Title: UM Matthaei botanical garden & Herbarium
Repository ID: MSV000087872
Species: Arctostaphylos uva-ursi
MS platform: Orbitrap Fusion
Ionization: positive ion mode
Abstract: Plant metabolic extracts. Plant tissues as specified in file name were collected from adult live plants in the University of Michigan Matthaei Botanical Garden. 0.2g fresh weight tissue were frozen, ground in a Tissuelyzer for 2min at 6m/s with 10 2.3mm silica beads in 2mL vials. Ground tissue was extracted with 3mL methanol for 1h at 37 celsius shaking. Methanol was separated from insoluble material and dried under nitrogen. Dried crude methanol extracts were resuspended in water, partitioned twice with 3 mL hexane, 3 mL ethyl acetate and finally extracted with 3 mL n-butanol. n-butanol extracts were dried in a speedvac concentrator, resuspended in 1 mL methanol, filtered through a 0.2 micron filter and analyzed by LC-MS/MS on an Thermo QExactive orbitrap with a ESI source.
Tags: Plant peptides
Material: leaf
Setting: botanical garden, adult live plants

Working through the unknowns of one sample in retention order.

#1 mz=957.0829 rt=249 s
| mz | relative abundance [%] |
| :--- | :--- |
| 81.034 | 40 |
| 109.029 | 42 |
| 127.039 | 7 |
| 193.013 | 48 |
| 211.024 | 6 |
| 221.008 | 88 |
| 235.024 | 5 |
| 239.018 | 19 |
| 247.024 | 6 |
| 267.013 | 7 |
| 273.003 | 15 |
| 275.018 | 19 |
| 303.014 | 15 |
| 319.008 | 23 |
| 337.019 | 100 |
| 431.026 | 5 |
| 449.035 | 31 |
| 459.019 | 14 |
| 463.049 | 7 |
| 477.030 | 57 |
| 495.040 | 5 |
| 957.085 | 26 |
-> Ion formula probably C40H29O28+. Confidence 0.63.
Annotated peaks: m/z 81.034 C5H5O+ | m/z 109.029 C6H5O2+ | m/z 193.013 C9H5O5+ | m/z 211.024 C9H7O6+ | m/z 235.024 C11H7O6+ | m/z 239.018 C10H7O7+ | m/z 247.024 C12H7O6+ | m/z 267.013 C11H7O8+ | m/z 275.018 C13H7O7+ | m/z 337.019 C14H9O10+ | m/z 431.026 C19H11O12+ | m/z 449.035 C19H13O13+ | m/z 459.019 C20H11O13+ | m/z 463.049 C20H15O13+ | m/z 477.030 C20H13O14+ | m/z 495.040 C20H15O15+ | m/z 957.085 C40H29O28+ precursor

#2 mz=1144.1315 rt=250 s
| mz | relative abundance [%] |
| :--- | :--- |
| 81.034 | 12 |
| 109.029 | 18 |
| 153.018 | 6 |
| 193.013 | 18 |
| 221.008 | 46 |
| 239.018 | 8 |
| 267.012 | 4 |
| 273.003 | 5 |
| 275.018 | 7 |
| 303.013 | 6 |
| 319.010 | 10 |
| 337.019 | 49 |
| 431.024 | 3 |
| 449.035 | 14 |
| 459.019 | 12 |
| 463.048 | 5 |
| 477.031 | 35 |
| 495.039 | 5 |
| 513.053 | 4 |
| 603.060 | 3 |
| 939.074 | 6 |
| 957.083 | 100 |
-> Fragments with one fitting formula: 109.029 C6H5O2+, 81.034 C5H5O+.

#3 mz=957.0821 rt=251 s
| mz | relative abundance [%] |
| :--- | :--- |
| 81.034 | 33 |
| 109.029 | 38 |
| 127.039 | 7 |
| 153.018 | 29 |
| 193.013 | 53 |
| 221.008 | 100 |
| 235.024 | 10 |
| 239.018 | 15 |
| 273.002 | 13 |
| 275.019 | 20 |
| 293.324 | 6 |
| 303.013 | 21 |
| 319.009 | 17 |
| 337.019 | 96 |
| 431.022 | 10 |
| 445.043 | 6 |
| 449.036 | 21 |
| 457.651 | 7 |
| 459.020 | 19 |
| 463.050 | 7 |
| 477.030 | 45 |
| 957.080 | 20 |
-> Ion formula probably C40H29O28+. Confidence 0.63.
Annotated peaks: m/z 81.034 C5H5O+ | m/z 109.029 C6H5O2+ | m/z 153.018 C7H5O4+ | m/z 193.013 C9H5O5+ | m/z 235.024 C11H7O6+ | m/z 239.018 C10H7O7+ | m/z 275.019 C13H7O7+ | m/z 337.019 C14H9O10+ | m/z 449.036 C19H13O13+ | m/z 459.020 C20H11O13+ | m/z 463.050 C20H15O13+ | m/z 477.030 C20H13O14+ | m/z 957.080 C40H29O28+ precursor

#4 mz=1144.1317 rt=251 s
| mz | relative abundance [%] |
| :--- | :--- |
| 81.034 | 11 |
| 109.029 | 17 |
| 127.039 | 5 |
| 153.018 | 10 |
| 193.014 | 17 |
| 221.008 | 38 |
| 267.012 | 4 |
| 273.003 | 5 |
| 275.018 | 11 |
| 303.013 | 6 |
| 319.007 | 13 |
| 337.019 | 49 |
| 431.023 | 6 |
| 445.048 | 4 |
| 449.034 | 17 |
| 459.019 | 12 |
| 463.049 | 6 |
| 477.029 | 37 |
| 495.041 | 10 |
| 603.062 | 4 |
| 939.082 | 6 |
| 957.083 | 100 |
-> Fragments with one fitting formula: 109.029 C6H5O2+, 81.034 C5H5O+.

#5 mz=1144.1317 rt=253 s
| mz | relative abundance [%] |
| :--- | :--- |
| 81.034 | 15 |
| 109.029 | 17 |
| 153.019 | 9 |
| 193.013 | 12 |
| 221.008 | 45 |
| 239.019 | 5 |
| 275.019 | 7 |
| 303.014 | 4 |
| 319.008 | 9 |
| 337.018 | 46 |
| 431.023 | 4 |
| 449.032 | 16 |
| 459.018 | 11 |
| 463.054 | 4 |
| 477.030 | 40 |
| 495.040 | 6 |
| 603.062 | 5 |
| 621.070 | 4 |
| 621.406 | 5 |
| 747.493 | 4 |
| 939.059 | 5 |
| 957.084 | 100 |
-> Fragments with one fitting formula: 109.029 C6H5O2+, 81.034 C5H5O+.

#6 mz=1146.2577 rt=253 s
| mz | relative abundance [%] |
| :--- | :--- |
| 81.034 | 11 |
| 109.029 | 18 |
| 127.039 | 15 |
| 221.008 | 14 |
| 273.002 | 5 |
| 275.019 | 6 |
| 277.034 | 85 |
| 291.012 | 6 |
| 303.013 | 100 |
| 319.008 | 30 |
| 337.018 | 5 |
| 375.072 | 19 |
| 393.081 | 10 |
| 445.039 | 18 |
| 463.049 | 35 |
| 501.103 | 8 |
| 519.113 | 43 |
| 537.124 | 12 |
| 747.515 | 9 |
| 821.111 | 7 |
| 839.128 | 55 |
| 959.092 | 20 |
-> Fragments with one fitting formula: 109.029 C6H5O2+, 81.034 C5H5O+.

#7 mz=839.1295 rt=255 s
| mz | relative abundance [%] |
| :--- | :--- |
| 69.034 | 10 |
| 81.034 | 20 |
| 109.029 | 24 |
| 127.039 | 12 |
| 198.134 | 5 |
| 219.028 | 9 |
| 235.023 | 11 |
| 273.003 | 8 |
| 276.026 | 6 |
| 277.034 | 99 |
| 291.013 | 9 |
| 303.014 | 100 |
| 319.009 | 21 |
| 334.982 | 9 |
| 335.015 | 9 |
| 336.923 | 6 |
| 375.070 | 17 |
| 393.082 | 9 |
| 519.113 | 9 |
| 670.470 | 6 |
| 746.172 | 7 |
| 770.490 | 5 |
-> C38H31O22+; most likely C38H30O22 as [M+H]+. No structure assigned. Confidence 0.75.
Annotated peaks: m/z 69.034 C4H5O+ | m/z 81.034 C5H5O+ | m/z 109.029 C6H5O2+ | m/z 219.028 C11H7O5+ | m/z 235.023 C11H7O6+ | m/z 277.034 C13H9O7+ | m/z 291.013 C13H7O8+ | m/z 375.070 C18H15O9+ | m/z 393.082 C18H17O10+ | m/z 519.113 C24H23O13+

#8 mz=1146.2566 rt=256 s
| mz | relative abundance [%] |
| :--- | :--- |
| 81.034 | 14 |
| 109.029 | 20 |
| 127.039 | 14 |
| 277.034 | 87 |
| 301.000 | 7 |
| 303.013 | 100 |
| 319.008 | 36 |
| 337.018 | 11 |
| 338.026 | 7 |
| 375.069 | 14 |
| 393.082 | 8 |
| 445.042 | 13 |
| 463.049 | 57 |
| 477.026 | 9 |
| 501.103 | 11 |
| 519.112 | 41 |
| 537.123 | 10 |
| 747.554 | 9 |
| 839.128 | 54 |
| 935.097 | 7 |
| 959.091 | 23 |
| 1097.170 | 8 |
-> Fragments with one fitting formula: 109.029 C6H5O2+, 81.034 C5H5O+.

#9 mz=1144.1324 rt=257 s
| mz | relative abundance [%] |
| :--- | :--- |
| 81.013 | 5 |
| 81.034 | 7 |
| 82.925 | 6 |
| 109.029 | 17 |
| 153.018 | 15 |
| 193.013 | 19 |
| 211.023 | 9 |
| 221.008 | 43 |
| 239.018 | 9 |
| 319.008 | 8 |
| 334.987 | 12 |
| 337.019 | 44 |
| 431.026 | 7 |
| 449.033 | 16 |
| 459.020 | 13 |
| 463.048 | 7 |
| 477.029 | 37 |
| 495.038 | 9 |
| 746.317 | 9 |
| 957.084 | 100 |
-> Fragments with one fitting formula: 109.029 C6H5O2+, 81.034 C5H5O+.

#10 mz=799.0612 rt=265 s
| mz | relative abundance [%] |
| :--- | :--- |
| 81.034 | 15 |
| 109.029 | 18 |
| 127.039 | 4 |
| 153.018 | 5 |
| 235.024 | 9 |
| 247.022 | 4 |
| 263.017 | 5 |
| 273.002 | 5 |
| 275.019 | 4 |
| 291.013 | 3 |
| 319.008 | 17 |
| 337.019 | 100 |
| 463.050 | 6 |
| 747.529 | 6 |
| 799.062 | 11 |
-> C34H23O23+; most likely C34H22O23 as [M+H]+. No structure assigned. Confidence 0.86.
Annotated peaks: m/z 81.034 C5H5O+ | m/z 109.029 C6H5O2+ | m/z 153.018 C7H5O4+ | m/z 235.024 C11H7O6+ | m/z 275.019 C13H7O7+ | m/z 337.019 C14H9O10+ | m/z 463.050 C20H15O13+ | m/z 799.062 C34H23O23+ precursor

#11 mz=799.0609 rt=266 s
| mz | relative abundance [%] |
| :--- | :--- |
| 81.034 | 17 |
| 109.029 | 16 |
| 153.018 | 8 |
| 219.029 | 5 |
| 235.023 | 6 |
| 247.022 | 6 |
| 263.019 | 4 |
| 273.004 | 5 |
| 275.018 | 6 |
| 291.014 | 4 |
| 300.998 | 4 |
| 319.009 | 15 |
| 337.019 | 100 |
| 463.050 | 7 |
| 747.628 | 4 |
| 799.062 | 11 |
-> C34H23O23+; most likely C34H22O23 as [M+H]+. No structure assigned. Class: Tannins. Confidence 0.86.
Annotated peaks: m/z 81.034 C5H5O+ | m/z 109.029 C6H5O2+ | m/z 153.018 C7H5O4+ | m/z 219.029 C11H7O5+ | m/z 235.023 C11H7O6+ | m/z 263.019 C12H7O7+ | m/z 275.018 C13H7O7+ | m/z 337.019 C14H9O10+ | m/z 463.050 C20H15O13+ | m/z 799.062 C34H23O23+ precursor

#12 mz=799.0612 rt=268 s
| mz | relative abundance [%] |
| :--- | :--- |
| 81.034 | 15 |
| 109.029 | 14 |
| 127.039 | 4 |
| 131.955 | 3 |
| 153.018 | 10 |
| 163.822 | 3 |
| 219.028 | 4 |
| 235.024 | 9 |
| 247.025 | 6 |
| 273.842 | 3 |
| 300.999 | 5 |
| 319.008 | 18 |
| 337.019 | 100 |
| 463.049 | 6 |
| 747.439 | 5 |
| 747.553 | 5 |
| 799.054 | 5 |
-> C34H23O23+; most likely C34H22O23 as [M+H]+. No structure assigned. Class: Tannins. A better scan would help confirm this. Confidence 0.81.
Annotated peaks: m/z 81.034 C5H5O+ | m/z 109.029 C6H5O2+ | m/z 153.018 C7H5O4+ | m/z 235.024 C11H7O6+ | m/z 247.025 C12H7O6+ | m/z 337.019 C14H9O10+ | m/z 463.049 C20H15O13+ | m/z 799.054 C34H23O23+ precursor

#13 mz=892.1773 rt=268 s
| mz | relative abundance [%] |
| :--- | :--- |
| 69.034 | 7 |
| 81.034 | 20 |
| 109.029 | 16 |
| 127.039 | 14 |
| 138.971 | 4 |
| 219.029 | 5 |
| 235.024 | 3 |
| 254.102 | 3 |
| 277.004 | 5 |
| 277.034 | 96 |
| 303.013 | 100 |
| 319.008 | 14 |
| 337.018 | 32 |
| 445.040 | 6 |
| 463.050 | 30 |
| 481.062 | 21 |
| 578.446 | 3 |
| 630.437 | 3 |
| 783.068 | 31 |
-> Ion formula probably C38H38NO24+. This ion alone may not settle the call. Confidence 0.66.
Annotated peaks: m/z 69.034 C4H5O+ | m/z 81.034 C5H5O+ | m/z 109.029 C6H5O2+ | m/z 219.029 C11H7O5+ | m/z 277.004 C5H9O13+ | m/z 277.034 C13H9O7+ | m/z 337.018 C14H9O10+ | m/z 445.040 C20H13O12+ | m/z 463.050 C20H15O13+ | m/z 481.062 C20H17O14+

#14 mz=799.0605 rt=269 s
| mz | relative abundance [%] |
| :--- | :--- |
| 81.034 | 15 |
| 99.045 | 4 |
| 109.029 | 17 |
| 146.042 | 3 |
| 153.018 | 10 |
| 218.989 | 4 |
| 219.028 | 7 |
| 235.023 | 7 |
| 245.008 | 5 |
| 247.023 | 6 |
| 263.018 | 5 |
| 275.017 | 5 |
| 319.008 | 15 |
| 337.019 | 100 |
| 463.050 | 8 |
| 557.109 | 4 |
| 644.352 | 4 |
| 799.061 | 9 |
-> C34H23O23+; most likely C34H22O23 as [M+H]+. No structure assigned. Class: Tannins. Confidence 0.85.
Annotated peaks: m/z 81.034 C5H5O+ | m/z 109.029 C6H5O2+ | m/z 153.018 C7H5O4+ | m/z 263.018 C12H7O7+ | m/z 337.019 C14H9O10+ | m/z 463.050 C20H15O13+ | m/z 799.061 C34H23O23+ precursor

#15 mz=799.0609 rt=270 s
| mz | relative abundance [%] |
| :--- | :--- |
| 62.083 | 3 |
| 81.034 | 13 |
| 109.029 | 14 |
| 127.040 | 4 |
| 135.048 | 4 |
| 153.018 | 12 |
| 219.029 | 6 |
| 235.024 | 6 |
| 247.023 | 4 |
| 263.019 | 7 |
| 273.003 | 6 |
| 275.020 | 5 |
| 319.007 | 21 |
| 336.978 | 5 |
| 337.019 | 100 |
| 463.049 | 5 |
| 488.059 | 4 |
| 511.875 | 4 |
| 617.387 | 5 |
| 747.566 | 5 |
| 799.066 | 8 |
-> C34H23O23+; most likely C34H22O23 as [M+H]+. No structure assigned. Confidence 0.85.
Annotated peaks: m/z 81.034 C5H5O+ | m/z 109.029 C6H5O2+ | m/z 153.018 C7H5O4+ | m/z 219.029 C11H7O5+ | m/z 235.024 C11H7O6+ | m/z 263.019 C12H7O7+ | m/z 275.020 C13H7O7+ | m/z 337.019 C14H9O10+ | m/z 799.066 C34H23O23+ precursor

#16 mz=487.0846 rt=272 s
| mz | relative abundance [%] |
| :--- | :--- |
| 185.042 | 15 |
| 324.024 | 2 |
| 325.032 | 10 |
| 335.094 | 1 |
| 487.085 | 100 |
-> Tentatively Hyperoside, O=c1c(OC2OC(CO)C(O)C(O)C2O)c(-c2ccc(O)c(O)c2)oc2cc(O)cc(O)c12 or a related isomer (C21H20O12, [M+Na]+). Class: Flavonoids. Confidence 0.65.
Ranked candidates for C21H20O12 [M+Na]+: Hyperoside, O=c1c(OC2OC(CO)C(O)C(O)C2O)c(-c2ccc(O)c(O)c2)oc2cc(O)cc(O)c12, p=0.65 | Isoquercitroside, O=c1c(OC2OC(C(O)CO)C(O)C2O)c(-c2ccc(O)c(O)c2)oc2cc(O)cc(O)c12, p=0.08 | something else, p=0.27
Annotated peaks: m/z 185.042 C6H10NaO5+ | m/z 324.024 C15H9NaO7+• | m/z 325.032 C15H10NaO7+ | m/z 487.085 C21H20NaO12+ precursor

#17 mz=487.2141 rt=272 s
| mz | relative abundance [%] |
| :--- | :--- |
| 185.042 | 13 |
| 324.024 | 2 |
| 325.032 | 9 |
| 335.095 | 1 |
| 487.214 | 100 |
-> C21H36NaO11+; most likely C21H36O11 as [M+Na]+. No structure assigned. A better scan would help confirm this. Confidence 0.90.
Annotated peaks: m/z 185.042 C6H10NaO5+ | m/z 335.095 C11H20NaO10+ | m/z 487.214 C21H36NaO11+ precursor

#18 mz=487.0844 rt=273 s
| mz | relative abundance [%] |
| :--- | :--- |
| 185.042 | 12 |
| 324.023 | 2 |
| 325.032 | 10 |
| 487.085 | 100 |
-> Tentatively Hyperoside, O=c1c(OC2OC(CO)C(O)C(O)C2O)c(-c2ccc(O)c(O)c2)oc2cc(O)cc(O)c12 or a related isomer (C21H20O12, [M+Na]+). Confidence 0.65.
Ranked candidates for C21H20O12 [M+Na]+: Hyperoside, O=c1c(OC2OC(CO)C(O)C(O)C2O)c(-c2ccc(O)c(O)c2)oc2cc(O)cc(O)c12, p=0.65 | Isoquercitroside, O=c1c(OC2OC(C(O)CO)C(O)C2O)c(-c2ccc(O)c(O)c2)oc2cc(O)cc(O)c12, p=0.08 | something else, p=0.27
Annotated peaks: m/z 185.042 C6H10NaO5+ | m/z 324.023 C15H9NaO7+• | m/z 325.032 C15H10NaO7+ | m/z 487.085 C21H20NaO12+ precursor

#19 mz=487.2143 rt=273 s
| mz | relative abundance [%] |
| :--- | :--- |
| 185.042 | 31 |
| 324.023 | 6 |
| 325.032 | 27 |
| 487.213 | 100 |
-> Ion formula probably C23H35O11+. A better scan would help confirm this.

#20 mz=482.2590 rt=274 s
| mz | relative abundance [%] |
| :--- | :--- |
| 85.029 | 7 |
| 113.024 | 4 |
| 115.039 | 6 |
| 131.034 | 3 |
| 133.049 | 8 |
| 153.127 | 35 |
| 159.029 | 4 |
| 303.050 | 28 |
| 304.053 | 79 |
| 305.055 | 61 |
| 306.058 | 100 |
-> The ion is C21H40NO11+. A better scan would help confirm this. Some main peaks are unassigned, so the spectrum may be mixed.

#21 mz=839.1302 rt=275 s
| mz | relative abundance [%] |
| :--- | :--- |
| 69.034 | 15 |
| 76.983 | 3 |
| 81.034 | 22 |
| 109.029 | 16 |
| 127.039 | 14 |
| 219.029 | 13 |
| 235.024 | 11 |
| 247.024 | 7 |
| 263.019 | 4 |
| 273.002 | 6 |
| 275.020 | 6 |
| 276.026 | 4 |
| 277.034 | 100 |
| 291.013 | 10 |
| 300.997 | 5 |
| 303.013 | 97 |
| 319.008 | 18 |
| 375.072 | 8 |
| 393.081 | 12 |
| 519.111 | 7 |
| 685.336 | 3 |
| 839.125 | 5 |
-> C38H31O22+; most likely C38H30O22 as [M+H]+. No structure assigned. Confidence 0.76.
Annotated peaks: m/z 69.034 C4H5O+ | m/z 81.034 C5H5O+ | m/z 109.029 C6H5O2+ | m/z 219.029 C11H7O5+ | m/z 235.024 C11H7O6+ | m/z 247.024 C12H7O6+ | m/z 263.019 C12H7O7+ | m/z 275.020 C13H7O7+ | m/z 277.034 C13H9O7+ | m/z 291.013 C13H7O8+ | m/z 375.072 C18H15O9+ | m/z 393.081 C18H17O10+ | m/z 519.111 C24H23O13+ | m/z 839.125 C38H31O22+ precursor

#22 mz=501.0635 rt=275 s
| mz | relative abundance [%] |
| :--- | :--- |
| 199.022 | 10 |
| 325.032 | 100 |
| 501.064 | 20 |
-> [M+Na]+ of C21H18O13; probably Quercetin-3-O-glucuronide, O=C(O)C1OC(Oc2c(-c3ccc(O)c(O)c3)oc3cc(O)cc(O)c3c2=O)C(O)C(O)C1O or a near isomer. Confidence 0.84.
Ranked candidates for C21H18O13 [M+Na]+: Quercetin-3-O-glucuronide, O=C(O)C1OC(Oc2c(-c3ccc(O)c(O)c3)oc3cc(O)cc(O)c3c2=O)C(O)C(O)C1O, p=0.84 | something else, p=0.16
Annotated peaks: m/z 199.022 C6H8NaO6+ | m/z 325.032 C15H10NaO7+ | m/z 501.064 C21H18NaO13+ precursor
